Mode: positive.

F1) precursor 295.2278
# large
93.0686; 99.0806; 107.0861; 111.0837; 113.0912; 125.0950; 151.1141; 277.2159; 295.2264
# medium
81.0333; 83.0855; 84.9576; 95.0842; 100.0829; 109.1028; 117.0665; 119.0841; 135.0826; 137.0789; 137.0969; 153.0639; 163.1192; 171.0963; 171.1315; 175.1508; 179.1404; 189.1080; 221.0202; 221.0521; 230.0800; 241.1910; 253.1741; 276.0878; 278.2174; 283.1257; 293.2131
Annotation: Composition C18H31O3+; not identified further. Some main peaks are unassigned, so the spectrum may be mixed. Eluted at 3.2 min.

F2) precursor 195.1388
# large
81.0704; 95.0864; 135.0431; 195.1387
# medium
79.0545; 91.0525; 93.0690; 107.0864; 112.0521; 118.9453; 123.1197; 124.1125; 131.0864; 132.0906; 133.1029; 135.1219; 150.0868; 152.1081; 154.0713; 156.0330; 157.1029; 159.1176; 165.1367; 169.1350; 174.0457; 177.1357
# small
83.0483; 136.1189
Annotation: Composition C12H19O2+; not identified further. Eluted at 3.2 min.

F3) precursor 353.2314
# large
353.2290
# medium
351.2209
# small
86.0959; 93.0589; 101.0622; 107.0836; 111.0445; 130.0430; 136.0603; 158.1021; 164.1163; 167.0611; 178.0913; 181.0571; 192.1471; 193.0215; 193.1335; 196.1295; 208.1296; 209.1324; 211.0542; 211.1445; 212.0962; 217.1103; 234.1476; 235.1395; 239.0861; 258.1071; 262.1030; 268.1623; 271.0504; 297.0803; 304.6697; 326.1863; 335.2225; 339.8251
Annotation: Fragments with one fitting formula: 111.0445 C6H7O2+, 86.0959 C5H12N+. Often a marker: 86.0959 (leucine or isoleucine immonium); isomers are possible. Eluted at 3.2 min.

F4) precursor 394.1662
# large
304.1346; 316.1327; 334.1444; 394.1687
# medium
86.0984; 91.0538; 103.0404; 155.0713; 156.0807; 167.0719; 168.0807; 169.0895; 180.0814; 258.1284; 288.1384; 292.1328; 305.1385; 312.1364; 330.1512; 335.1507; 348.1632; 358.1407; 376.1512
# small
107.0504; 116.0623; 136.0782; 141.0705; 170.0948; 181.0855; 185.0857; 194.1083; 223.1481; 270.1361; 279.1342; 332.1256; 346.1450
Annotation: Tentative formulas, best first: C23H24NO5+, score 0.69. Top candidate: [M+H]+ of C23H23NO5. If C23H24NO5+: fragments: 376.1512 C23H22NO4+, 358.1407 C23H20NO3+, 346.1450 C22H20NO3+, 334.1444 C21H20NO3+, 332.1256 C21H18NO3+, 316.1327 C21H18NO2+, 312.1364 C22H18NO+, 304.1346 C20H18NO2+, 292.1328 C19H18NO2+, 288.1384 C20H18NO+, 258.1284 C19H16N+, 223.1481 C17H19+, 181.0855 C10H13O3+, 180.0814 C13H10N+, 168.0807 C12H10N+, 156.0807 C11H10N+, 141.0705 C11H9+, 91.0538 C7H7+. Precursor loses C2H4O2 to 334.1444, CH2O2 + H2O to 330.1512. Eluted at 3.2 min.

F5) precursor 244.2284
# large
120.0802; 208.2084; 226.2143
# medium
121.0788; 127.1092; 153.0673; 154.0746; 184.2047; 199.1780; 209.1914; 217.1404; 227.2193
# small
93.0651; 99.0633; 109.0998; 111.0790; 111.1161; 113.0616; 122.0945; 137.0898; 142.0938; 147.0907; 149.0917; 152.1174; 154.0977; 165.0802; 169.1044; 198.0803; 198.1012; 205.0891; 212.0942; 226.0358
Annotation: Tentative composition C14H30NO2+. Eluted at 3.2 min.

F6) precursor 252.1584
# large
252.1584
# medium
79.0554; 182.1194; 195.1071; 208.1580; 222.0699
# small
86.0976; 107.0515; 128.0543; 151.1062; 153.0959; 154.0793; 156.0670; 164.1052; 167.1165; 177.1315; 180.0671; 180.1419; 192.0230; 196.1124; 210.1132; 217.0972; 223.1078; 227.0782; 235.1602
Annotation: Tentative composition C12H23NNaO3+. Another ion of the same compound would help confirm this. Eluted at 3.2 min.

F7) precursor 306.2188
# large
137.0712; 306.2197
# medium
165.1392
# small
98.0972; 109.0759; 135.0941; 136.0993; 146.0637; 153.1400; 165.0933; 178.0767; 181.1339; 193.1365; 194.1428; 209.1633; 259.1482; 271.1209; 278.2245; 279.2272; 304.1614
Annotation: Precursor loses CO to 278.2245. Fragments with one fitting formula: 165.1392 C10H17N2+, 109.0759 C6H9N2+, 98.0972 C6H12N+. Eluted at 3.2 min.

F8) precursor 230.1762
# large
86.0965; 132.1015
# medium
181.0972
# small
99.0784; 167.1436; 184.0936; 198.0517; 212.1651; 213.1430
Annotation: Ion C12H24NO3+, likely [M+H]+ of C12H23NO3; structure open. Likely class: Carboxylic acids and derivatives. A better scan would help confirm this. Eluted at 3.2 min.
Fragment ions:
- 212.1651: C12H22NO2+ (loss of H2O)
- 167.1436: C11H19O+ (loss of CH5NO2)
- 132.1015: C6H14NO2+ (loss of C6H10O)
- 86.0965: C5H12N+ (loss of C7H12O3)

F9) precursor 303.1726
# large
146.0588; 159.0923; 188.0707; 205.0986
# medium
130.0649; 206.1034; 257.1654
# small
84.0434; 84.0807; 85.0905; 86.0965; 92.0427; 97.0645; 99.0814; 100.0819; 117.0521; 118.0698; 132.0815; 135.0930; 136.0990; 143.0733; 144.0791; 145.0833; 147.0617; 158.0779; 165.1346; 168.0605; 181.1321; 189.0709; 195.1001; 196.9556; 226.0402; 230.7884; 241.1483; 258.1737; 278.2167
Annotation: Ion C17H23N2O3+, likely [M+H]+ of C17H22N2O3; structure open. A better scan would help confirm this. Eluted at 3.2 min.
Fragment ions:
- 257.1654: C16H21N2O+ (loss of CH2O2)
- 195.1001: C11H15O3+ (loss of C6H8N2)
- 189.0709: C15H9+ (loss of C2H14N2O3)
- 188.0707: C11H10NO2+ (loss of C6H13NO)
- 181.1321: C10H17N2O+ (loss of C7H6O2)
- 159.0923: C10H11N2+ (loss of C7H12O3)
- 146.0588: C9H8NO+ (loss of C8H15NO2)
- 132.0815: C9H10N+ (loss of C8H13NO3)
- 130.0649: C9H8N+ (loss of C8H15NO3)
- 99.0814: C6H11O+
- 97.0645: C6H9O+
- 86.0965: C5H12N+
- 84.0807: C5H10N+
- 84.0434: C4H6NO+

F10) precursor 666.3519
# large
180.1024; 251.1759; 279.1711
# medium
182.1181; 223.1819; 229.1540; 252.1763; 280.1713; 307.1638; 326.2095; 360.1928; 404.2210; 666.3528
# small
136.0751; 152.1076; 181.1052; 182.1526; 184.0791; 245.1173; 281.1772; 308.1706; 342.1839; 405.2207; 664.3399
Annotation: Tentative composition C35H48N5O8+. Eluted at 3.2 min.
Fragment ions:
- 666.3528: C35H48N5O8+ (precursor)
- 405.2207: C18H33N2O8+
- 404.2210: C26H30NO3+
- 307.1638: C16H23N2O4+
- 280.1713: C19H22NO+
- 279.1711: C15H23N2O3+
- 252.1763: C18H22N+
- 251.1759: C14H23N2O2+
- 245.1173: C15H17O3+
- 229.1540: C11H21N2O3+
- 182.1181: C10H16NO2+
- 180.1024: C10H14NO2+
- 152.1076: C9H14NO+
- 136.0751: C8H10NO+

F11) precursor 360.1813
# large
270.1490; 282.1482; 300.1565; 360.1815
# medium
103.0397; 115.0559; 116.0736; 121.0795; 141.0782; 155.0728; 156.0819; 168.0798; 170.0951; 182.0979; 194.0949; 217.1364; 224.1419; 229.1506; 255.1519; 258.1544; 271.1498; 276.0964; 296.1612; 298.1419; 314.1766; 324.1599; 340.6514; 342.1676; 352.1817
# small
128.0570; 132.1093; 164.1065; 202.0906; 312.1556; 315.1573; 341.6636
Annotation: Ion C20H26NO5+, likely [M+H]+ of C20H25NO5; structure open. Eluted at 3.2 min.
Fragment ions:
- 360.1815: C20H26NO5+ (precursor)
- 342.1676: C20H24NO4+ (loss of H2O)
- 324.1599: C20H22NO3+ (loss of 2 H2O)
- 315.1573: C19H23O4+ (loss of CH3NO)
- 314.1766: C19H24NO3+ (loss of CH2O2)
- 298.1419: C18H20NO3+ (loss of C2H6O2)
- 296.1612: C16H24O5+•
- 282.1482: C18H20NO2+ (loss of C2H6O3)
- 270.1490: C17H20NO2+ (loss of C3H6O3)
- 224.1419: C16H18N+ (loss of C4H8O5)
- 194.0949: C14H12N+ (loss of C6H14O5)
- 170.0951: C12H12N+ (loss of C8H14O5)
- 168.0798: C12H10N+ (loss of C8H16O5)
- 164.1065: C10H14NO+ (loss of C10H12O4)
- 155.0728: C11H9N+•
- 103.0397: C4H7O3+

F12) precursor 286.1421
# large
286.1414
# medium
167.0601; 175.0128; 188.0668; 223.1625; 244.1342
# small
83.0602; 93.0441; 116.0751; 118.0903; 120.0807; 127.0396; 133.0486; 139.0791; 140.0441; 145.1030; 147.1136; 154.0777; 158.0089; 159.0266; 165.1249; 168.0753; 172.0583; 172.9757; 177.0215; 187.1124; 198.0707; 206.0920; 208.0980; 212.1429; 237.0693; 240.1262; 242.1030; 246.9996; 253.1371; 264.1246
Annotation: Composition C15H21NNaO3+; not identified further. Another ion of the same compound would help confirm this. Eluted at 3.3 min.

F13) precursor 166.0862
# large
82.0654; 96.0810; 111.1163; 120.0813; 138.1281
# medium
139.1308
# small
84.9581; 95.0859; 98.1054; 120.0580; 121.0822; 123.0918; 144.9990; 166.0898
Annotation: Ion C9H12NO2+, likely [M+H]+ of C9H11NO2; structure open. Some main peaks are unassigned, so the spectrum may be mixed. Eluted at 3.3 min.

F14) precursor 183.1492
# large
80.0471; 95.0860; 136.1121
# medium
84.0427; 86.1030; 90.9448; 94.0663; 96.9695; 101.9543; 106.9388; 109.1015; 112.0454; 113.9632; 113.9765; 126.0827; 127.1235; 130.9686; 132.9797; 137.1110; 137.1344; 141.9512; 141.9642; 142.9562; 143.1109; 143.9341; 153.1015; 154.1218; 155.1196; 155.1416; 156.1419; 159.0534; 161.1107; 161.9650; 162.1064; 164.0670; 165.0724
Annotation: Tentative composition C10H19N2O+. Eluted at 3.3 min.

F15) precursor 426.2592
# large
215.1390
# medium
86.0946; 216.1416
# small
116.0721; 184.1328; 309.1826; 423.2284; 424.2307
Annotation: Ion C21H36N3O6+, likely [M+H]+ of C21H35N3O6; structure open. Eluted at 3.3 min.
Fragment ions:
- 215.1390: C10H19N2O3+
- 184.1328: C10H18NO2+

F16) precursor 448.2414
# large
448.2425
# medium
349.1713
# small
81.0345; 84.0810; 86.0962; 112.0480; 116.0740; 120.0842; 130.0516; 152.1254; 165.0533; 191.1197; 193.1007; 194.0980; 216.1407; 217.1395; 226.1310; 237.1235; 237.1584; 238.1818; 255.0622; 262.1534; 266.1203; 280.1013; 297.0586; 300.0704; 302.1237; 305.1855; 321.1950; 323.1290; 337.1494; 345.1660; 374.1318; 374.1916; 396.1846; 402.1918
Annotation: Ion C21H35N3NaO6+, likely [M+Na]+ of C21H35N3O6; structure open. Another ion of the same compound would help confirm this. Eluted at 3.3 min.
Fragment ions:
- 448.2425: C21H35N3NaO6+ (precursor)
- 374.1916: C19H29NNaO5+ (loss of C2H6N2O)
- 349.1713: C16H26N2NaO5+ (loss of C5H9NO)
- 345.1660: C18H26NaO5+ (loss of C3H9N3O)
- 302.1237: C14H19N2NaO4+•
- 280.1013: C11H17N2NaO5+•
- 255.0622: C10H11N2O6+ (loss of C11H24NNa)
- 226.1310: C12H17N3Na+
- 193.1007: C15H13+
- 130.0516: C8H6N2+•
- 86.0962: C5H12N+
- 84.0810: C5H10N+
- 81.0345: C5H5O+

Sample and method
Source given for the study: Homo sapiens
Instrument: maXis
Study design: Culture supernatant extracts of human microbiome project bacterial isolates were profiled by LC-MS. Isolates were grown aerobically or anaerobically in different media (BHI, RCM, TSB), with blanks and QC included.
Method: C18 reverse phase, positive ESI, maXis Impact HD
Extract: SPE, 100% methanol elution
Material: culture supernatant
Setting: anaerobic
Strain: Bacteroides fragilis CL07T12C05
Medium: tryptic soy broth
Dataset: HMP cultures full set
